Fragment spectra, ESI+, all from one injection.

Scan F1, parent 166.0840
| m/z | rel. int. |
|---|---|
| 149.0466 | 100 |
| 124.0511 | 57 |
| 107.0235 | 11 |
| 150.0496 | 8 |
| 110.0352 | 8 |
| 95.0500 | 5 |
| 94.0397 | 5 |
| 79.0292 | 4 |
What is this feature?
Reads as siloxane background ion. (p = 0.95). Retention time: 20 s.

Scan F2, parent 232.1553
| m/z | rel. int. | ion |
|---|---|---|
| 85.0279 | 100 | C4H5O2+ |
| 84.0806 | 12 | C5H10N+ |
| 144.1032 | 12 |  |
| 126.0907 | 7 | C7H12NO+ |
| 173.0778 | 6 |  |
What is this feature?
The ion is C11H22NO4+. Likely class: Fatty Acyls. This scan alone may not settle the call. (p = 0.98). Retention time: 32 s.

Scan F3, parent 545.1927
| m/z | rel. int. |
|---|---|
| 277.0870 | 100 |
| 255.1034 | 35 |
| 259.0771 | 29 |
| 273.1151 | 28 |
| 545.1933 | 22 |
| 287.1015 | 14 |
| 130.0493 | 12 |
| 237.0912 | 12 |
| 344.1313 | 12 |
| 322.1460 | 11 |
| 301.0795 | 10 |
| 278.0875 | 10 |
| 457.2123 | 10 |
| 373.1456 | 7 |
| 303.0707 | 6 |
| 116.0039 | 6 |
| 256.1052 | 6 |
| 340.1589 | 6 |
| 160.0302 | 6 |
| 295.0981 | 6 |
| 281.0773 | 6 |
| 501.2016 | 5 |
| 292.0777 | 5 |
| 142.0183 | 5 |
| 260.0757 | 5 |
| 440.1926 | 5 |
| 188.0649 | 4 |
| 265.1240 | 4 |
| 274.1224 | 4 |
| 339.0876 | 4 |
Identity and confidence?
Low-mass fragments fit 130.0493 C5H8NO3+. Candidate ion formulas, none certain: C22H33N4O10S+, score 0.24. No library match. Retention time: 118 s.

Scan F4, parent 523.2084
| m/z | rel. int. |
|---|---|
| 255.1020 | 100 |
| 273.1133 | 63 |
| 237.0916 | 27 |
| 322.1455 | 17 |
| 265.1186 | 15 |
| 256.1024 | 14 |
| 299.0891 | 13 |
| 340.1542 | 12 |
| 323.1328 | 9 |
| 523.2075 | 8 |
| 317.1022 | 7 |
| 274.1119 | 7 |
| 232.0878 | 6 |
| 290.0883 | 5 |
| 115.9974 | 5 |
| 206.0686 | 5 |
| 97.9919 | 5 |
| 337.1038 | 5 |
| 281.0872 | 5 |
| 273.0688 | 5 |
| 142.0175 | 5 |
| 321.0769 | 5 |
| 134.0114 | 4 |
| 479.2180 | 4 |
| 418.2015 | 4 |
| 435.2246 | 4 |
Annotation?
Candidate ion formulas, none certain: C20H35N4O10S+, score 0.09. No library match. Retention time: 131 s.

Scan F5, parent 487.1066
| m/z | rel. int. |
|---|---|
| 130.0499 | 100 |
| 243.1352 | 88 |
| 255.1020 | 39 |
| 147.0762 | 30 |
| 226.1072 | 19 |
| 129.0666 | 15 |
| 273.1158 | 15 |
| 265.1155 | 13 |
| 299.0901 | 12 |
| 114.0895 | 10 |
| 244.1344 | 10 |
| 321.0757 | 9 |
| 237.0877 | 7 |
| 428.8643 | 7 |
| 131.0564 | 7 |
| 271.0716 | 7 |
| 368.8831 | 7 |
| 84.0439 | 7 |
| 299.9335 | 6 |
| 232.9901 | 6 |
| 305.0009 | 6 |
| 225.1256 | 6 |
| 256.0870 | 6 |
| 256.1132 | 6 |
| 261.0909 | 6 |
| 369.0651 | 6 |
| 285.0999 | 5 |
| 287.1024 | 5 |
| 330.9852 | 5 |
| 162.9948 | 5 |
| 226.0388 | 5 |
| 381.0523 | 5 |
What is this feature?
Low-mass fragments fit 147.0762 C5H11N2O3+, 130.0499 C5H8NO3+, 84.0439 C4H6NO+. No formula scored well. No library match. Retention time: 134 s.

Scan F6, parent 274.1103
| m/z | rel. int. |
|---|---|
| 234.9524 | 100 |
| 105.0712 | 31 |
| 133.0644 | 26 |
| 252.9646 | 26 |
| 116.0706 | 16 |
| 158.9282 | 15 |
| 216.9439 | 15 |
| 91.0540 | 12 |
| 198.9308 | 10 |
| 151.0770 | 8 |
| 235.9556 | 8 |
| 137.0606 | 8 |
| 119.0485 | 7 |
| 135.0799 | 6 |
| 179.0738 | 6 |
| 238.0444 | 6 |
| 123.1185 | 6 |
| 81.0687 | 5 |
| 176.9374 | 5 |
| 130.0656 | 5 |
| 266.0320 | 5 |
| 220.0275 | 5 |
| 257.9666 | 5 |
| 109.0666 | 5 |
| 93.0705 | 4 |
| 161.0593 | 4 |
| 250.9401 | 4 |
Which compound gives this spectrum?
Low-mass fragments fit 137.0606 C8H9O2+, 130.0656 C9H8N+, 116.0706 C5H10NO2+, 91.0540 C7H7+. No formula scored well. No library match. Retention time: 151 s.

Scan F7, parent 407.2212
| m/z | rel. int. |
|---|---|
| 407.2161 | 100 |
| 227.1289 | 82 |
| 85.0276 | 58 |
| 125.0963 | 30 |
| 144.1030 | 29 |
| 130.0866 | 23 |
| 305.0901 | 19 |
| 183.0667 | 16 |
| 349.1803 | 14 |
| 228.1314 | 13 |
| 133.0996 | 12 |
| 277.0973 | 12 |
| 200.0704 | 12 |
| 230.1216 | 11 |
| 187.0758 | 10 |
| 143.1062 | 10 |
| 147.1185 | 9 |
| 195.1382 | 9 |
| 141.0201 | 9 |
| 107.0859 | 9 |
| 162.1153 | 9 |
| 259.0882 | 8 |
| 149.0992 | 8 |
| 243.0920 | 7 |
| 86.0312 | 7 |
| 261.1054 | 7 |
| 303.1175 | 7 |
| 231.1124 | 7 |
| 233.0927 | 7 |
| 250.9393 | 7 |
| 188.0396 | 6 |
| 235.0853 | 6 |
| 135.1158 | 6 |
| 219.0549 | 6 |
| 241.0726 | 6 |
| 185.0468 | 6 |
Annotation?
Low-mass fragments fit 130.0866 C6H12NO2+, 125.0963 C8H13O+, 107.0859 C8H11+. No formula scored well. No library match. Retention time: 169 s.

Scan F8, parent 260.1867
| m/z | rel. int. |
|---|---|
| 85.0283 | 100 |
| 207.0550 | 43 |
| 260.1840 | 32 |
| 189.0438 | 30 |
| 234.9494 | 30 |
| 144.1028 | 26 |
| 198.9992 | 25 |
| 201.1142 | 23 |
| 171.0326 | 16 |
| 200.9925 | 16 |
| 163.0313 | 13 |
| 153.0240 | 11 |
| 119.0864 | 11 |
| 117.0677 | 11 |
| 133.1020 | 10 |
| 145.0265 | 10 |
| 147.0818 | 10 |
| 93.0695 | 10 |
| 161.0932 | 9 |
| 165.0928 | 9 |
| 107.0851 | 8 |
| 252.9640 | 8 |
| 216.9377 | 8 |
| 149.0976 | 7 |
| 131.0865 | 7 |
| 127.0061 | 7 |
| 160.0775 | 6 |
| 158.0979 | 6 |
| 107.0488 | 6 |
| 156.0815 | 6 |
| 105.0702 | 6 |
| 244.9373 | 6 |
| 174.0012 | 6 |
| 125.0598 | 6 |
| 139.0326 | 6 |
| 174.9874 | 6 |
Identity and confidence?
Best ion formula, uncertain: C13H26NO4+. Much of the strong signal is not assigned to this ion. Retention time: 170 s.

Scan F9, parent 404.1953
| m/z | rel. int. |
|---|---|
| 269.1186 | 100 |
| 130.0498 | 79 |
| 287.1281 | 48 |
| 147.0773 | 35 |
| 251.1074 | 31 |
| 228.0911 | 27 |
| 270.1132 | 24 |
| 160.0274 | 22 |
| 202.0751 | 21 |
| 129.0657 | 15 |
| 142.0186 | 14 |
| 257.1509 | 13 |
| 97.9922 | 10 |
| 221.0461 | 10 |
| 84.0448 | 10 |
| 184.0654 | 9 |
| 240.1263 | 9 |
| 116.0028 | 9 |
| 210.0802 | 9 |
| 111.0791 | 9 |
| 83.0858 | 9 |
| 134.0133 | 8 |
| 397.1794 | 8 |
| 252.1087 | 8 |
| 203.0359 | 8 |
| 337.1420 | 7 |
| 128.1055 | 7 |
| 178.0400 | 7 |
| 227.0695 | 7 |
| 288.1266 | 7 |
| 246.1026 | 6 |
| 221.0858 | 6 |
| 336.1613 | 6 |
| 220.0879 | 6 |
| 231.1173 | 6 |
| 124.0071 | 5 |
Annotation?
Low-mass fragments fit 130.0498 C5H8NO3+, 129.0657 C5H9N2O2+, 84.0448 C4H6NO+, 83.0858 C6H11+. No formula scored well. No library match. Retention time: 180 s.

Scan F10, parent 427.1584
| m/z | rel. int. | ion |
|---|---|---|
| 251.1266 | 100 | C12H20NaO4+ |
| 216.1231 | 26 |  |
| 252.1290 | 15 |  |
| 427.1577 | 11 | C18H28NaO10+ (precursor) |
| 159.0671 | 8 |  |
| 253.1432 | 7 | C14H21O4+ |
| 205.0131 | 6 |  |
| 123.1169 | 5 | C9H15+ |
| 162.9932 | 5 |  |
| 249.1090 | 5 | C12H18NaO4+ |
Annotation?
Best ion formula, uncertain: C18H28NaO10+. (p = 0.69). Retention time: 203 s.

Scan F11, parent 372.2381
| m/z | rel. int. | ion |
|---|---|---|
| 372.2392 | 100 | C19H34NO6+ (precursor) |
| 133.1017 | 35 | C10H13+ |
| 151.1131 | 22 |  |
| 123.1169 | 19 | C9H15+ |
| 144.1002 | 16 |  |
| 149.0607 | 14 | C9H9O2+ |
| 181.0861 | 13 | C10H13O3+ |
| 107.0840 | 13 |  |
| 85.0290 | 12 | C4H5O2+ |
| 213.0780 | 11 |  |
| 169.1218 | 11 | C10H17O2+ |
| 125.0959 | 10 | C8H13O+ |
| 121.1006 | 9 | C9H13+ |
| 81.0700 | 9 | C6H9+ |
| 295.1541 | 8 | C16H23O5+ loss of C3H11NO |
| 134.1039 | 8 |  |
| 91.0547 | 8 | C7H7+ |
| 105.0715 | 7 |  |
| 193.1214 | 6 |  |
| 239.0923 | 6 |  |
| 141.0179 | 6 | C6H5O4+ |
| 285.1000 | 5 |  |
| 147.1158 | 5 |  |
| 370.2241 | 5 |  |
| 109.1016 | 5 | C8H13+ |
| 121.0627 | 5 |  |
| 170.1160 | 4 |  |
| 93.0688 | 4 |  |
| 215.1401 | 4 |  |
| 135.1161 | 4 | C10H15+ |
| 111.0793 | 4 |  |
| 97.0639 | 3 |  |
| 71.0498 | 3 | C4H7O+ |
| 237.0529 | 3 |  |
| 267.0965 | 3 |  |
| 242.1072 | 3 |  |
Annotation?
Best ion formula, uncertain: C19H34NO6+. (p = 0.74). Retention time: 207 s.

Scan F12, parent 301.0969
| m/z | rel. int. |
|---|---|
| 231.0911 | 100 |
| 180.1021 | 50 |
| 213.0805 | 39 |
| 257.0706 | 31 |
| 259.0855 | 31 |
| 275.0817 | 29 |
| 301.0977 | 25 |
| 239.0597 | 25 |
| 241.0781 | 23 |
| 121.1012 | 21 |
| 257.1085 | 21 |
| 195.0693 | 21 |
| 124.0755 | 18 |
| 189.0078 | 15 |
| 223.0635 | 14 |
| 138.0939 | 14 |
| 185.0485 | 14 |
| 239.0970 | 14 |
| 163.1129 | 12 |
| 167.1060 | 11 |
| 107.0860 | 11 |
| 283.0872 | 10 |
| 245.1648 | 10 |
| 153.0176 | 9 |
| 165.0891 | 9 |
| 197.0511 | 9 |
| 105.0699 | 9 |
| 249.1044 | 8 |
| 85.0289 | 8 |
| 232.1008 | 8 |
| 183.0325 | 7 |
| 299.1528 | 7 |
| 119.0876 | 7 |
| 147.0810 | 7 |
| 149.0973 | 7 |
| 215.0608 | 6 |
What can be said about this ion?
Precursor loses C2H2O to 259.0855. Low-mass fragments fit 121.1012 C9H13+, 107.0860 C8H11+, 105.0699 C8H9+, 85.0289 C4H5O2+. Candidate ion formulas, none certain: C11H17N4O4S+, score 0.43. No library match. Retention time: 223 s.

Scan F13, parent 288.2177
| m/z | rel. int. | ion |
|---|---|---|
| 85.0281 | 100 | C4H5O2+ |
| 288.2169 | 25 | C15H30NO4+ (precursor) |
| 107.0841 | 19 |  |
| 171.1160 | 14 |  |
| 105.0690 | 13 | C8H9+ |
| 129.0693 | 13 | C10H9+ |
| 229.1446 | 12 | C12H21O4+ loss of C3H9N |
| 201.1295 | 12 |  |
| 149.0974 | 12 |  |
| 147.1151 | 12 |  |
| 217.1245 | 12 |  |
| 91.0544 | 11 | C7H7+ |
| 131.0864 | 10 | C10H11+ |
| 189.1284 | 10 | C13H17O+ loss of C2H13NO3 |
| 93.0691 | 10 | C7H9+ |
| 145.1010 | 9 | C11H13+ |
| 133.1019 | 9 | C10H13+ |
| 233.1161 | 9 |  |
| 135.0786 | 8 |  |
| 109.1027 | 8 |  |
| 191.1048 | 8 |  |
| 165.0561 | 8 |  |
| 173.0981 | 8 |  |
| 143.0844 | 8 |  |
| 235.1367 | 7 |  |
| 119.0840 | 7 |  |
| 173.1342 | 7 |  |
| 133.0623 | 7 |  |
| 205.1222 | 7 |  |
| 187.1136 | 7 |  |
| 193.1241 | 6 |  |
| 159.1164 | 6 | C12H15+ |
| 175.1134 | 6 |  |
| 121.1023 | 6 | C9H13+ |
| 161.1007 | 6 |  |
| 170.0465 | 6 |  |
Which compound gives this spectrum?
Best ion formula, uncertain: C15H30NO4+. (p = 0.84). Retention time: 233 s.

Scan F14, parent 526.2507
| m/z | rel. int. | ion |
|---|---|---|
| 141.0184 | 100 | C6H5O4+ |
| 159.0295 | 42 | C6H7O5+ |
| 347.2214 | 26 | C21H31O4+ |
| 329.2118 | 25 | C21H29O3+ |
| 331.2241 | 17 |  |
| 349.2361 | 14 | C21H33O4+ |
| 412.2857 | 14 |  |
| 348.2219 | 12 |  |
| 177.0401 | 11 | C6H9O6+ |
| 271.2063 | 11 | C19H27O+ |
| 311.2022 | 10 | C21H27O2+ |
| 85.0281 | 9 | C4H5O2+ |
| 253.1962 | 8 | C19H25+ |
| 299.2023 | 8 | C20H27O2+ |
| 113.0223 | 8 |  |
| 225.1644 | 7 | C17H21+ |
| 349.2030 | 7 | C20H29O5+ |
| 283.2106 | 7 |  |
| 147.1192 | 7 |  |
| 243.1754 | 7 | C17H23O+ |
| 142.0217 | 6 |  |
| 351.2161 | 6 | C20H31O5+ |
| 313.1313 | 6 |  |
| 123.0416 | 6 |  |
| 313.2146 | 6 |  |
| 312.2045 | 6 |  |
| 272.2105 | 5 |  |
| 288.1631 | 5 |  |
| 149.1320 | 4 | C11H17+ |
| 295.2106 | 4 | C14H31O6+ |
| 375.0523 | 4 |  |
| 292.1908 | 4 |  |
| 317.2093 | 4 |  |
| 330.2168 | 4 |  |
| 430.3036 | 4 |  |
| 133.1025 | 4 |  |
Which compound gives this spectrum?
C22H40NO13+; most likely C22H36O13 as [M+NH4]+. No structure assigned. (p = 0.75). Retention time: 238 s.

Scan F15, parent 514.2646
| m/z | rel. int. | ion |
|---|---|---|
| 165.0917 | 100 | C10H13O2+ |
| 299.1541 | 15 |  |
| 167.0712 | 12 | C9H11O3+ |
| 317.1635 | 11 | C18H23NO4+• |
| 281.1446 | 10 |  |
| 339.1940 | 9 |  |
| 166.0950 | 8 |  |
| 141.0179 | 7 | C6H5O4+ |
| 321.2062 | 7 | C19H29O4+ |
| 357.2033 | 6 |  |
| 335.2779 | 5 |  |
| 303.1970 | 5 | C19H27O3+ |
| 171.1170 | 4 | C13H15+ |
| 335.2183 | 4 |  |
| 457.1736 | 4 |  |
Best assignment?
C25H40NO10+; most likely C25H36O10 as [M+NH4]+. No structure assigned. This scan alone may not settle the call. (p = 0.90). Retention time: 280 s.
Structure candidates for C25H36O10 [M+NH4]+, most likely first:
  alpha-CMBHC glucuronide, Cc1c(C)c2c(c(C)c1OC1OC(C(=O)O)C(O)C(O)C1O)CCC(C)(CCCC(C)C(=O)O)O2 0.22
  not listed 0.78

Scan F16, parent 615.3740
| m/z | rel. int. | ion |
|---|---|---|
| 385.3110 | 100 | C26H41O2+ |
| 386.3131 | 30 |  |
| 403.3224 | 19 | C26H43O3+ |
| 367.3026 | 17 |  |
| 349.2894 | 11 |  |
| 253.1978 | 10 |  |
| 368.3031 | 6 |  |
| 129.0917 | 6 | C7H13O2+ |
| 440.3386 | 6 |  |
| 454.2898 | 6 |  |
| 213.1619 | 5 |  |
| 227.1810 | 5 |  |
| 404.3256 | 5 |  |
| 255.2110 | 5 | C19H27+ |
| 613.2973 | 4 |  |
| 257.1896 | 4 | C18H25O+ |
Best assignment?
C32H55O11+; most likely C32H54O11 as [M+H]+. No structure assigned. Likely class: Steroids and steroid derivatives. This scan alone may not settle the call. (p = 0.78). Retention time: 283 s.

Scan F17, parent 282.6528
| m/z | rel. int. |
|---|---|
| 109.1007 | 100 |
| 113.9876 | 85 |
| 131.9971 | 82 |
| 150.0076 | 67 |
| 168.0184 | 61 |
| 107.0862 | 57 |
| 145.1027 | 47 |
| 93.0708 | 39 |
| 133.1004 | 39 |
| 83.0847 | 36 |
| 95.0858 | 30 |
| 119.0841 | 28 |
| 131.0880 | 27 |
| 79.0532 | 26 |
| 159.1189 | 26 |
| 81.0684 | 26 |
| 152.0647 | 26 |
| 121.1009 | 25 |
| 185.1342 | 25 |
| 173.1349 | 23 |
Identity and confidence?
No formula scored well. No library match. Retention time: 303 s.

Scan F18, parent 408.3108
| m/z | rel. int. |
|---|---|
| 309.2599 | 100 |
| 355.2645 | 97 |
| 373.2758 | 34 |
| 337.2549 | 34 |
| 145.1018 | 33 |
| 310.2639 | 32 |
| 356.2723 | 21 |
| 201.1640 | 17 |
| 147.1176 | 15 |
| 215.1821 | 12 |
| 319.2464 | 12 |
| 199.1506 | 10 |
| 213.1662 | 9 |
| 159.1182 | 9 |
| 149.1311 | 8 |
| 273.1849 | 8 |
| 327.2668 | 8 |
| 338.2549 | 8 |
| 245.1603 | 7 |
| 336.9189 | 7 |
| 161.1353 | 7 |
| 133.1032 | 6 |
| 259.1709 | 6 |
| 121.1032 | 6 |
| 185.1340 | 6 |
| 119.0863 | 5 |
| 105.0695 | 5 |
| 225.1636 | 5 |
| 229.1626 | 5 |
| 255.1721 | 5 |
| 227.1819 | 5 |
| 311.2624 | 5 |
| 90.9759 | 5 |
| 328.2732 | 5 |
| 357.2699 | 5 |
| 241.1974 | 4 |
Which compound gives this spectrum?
Low-mass fragments fit 147.1176 C11H15+, 145.1018 C11H13+, 119.0863 C9H11+, 105.0695 C8H9+. No formula scored well. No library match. Retention time: 339 s.

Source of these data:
Species: Homo sapiens
Instrument: impact
Clinical group: type 1 diabetes
Method: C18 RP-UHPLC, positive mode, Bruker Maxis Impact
Material: Urine
Data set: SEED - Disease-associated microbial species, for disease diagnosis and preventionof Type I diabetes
